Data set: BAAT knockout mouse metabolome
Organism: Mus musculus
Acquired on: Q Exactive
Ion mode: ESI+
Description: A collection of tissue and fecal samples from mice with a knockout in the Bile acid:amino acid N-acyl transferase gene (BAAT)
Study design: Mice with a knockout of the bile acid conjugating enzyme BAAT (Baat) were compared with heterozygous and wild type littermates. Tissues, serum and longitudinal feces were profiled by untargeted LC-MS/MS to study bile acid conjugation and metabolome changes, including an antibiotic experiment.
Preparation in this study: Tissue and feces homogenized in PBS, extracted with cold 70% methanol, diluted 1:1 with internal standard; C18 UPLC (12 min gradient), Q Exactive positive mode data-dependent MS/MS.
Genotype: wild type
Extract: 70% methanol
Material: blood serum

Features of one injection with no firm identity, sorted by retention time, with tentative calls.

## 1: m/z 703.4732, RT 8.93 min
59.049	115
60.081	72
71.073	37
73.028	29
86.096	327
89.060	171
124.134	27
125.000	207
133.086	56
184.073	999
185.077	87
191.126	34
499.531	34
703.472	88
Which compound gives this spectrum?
Fragments with one fitting formula: 133.086 C6H13O3+, 89.060 C4H9O2+, 86.096 C5H12N+, 60.081 C3H10N+, 59.049 C3H7O+. Commonly read as 89.060 (polyethylene glycol unit), though other structures fit. No confident formula. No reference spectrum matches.

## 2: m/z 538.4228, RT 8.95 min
60.081	151 = C3H10N+
71.073	50
86.096	369 = C5H12N+
98.984	38
104.107	999 = C5H14NO+
125.000	219 = C2H6O4P+
184.073	144 = C5H15NO4P+
538.423	206 = C28H61NO6P+ precursor
Best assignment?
Ion C28H61NO6P+, likely [M+H]+ of C28H60NO6P; structure open. Likely class: Glycerophospholipids. Estimated probability 0.88.

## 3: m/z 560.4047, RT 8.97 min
71.073	23
86.096	216 = C5H12N+
87.923	22
104.107	999 = C5H14NO+
116.056	22
146.982	65 = C2H5NaO4P+
501.331	683 = C25H51NaO6P+ loss of C3H9N
501.401	51
560.404	450 = C28H60NNaO6P+ precursor
What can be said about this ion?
Probably LPC O-20:0, C28H60NO6P, as [M+Na]+. Estimated probability 0.78.

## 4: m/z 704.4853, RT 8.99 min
59.049	69 = C3H7O+
60.081	104 = C3H10N+
71.073	33
86.096	408 = C5H12N+
89.060	108
103.075	40
104.106	32
125.000	248 = C2H6O4P+
133.086	48
184.073	999 = C5H15NO4P+
704.484	67 = C37H71NO9P+ precursor
What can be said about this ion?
Tentative composition C37H71NO9P+. This ion alone may not settle the call. Estimated probability 0.61.

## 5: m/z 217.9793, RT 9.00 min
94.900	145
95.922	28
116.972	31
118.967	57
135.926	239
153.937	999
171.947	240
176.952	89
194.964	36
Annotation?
Likely inorganic or metal-containing ion. Estimated probability 0.80.

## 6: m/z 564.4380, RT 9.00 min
60.081	91 = C3H10N+
71.073	48
86.096	251 = C5H12N+
98.984	27
104.107	999 = C5H14NO+
125.000	162 = C2H6O4P+
184.073	122 = C5H15NO4P+
265.845	21
464.654	21
564.438	489 = C30H63NO6P+ precursor
Identity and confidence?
Ion C30H63NO6P+, likely [M+H]+ of C30H62NO6P; structure open. Likely class: Glycerophospholipids. Estimated probability 0.94.

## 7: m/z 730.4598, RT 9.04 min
59.049	321 = C3H7O+
71.073	73
86.096	393 = C5H12N+
87.044	94 = C4H7O2+
89.060	311
103.075	95 = C5H11O2+
125.000	112
133.086	136
146.982	96 = C2H5NaO4P+
184.073	370
191.129	76
547.396	469 = C31H56NaO6+
671.389	999 = C33H61NaO10P+ loss of C3H9N
730.463	314 = C36H70NNaO10P+ precursor
Best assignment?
Tentative composition C36H70NNaO10P+. This ion alone may not settle the call. Estimated probability 0.79.

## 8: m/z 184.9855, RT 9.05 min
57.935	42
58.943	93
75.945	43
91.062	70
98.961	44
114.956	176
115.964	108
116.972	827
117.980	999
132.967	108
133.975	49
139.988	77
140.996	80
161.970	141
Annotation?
Likely inorganic or metal-containing ion. Estimated probability 0.80.
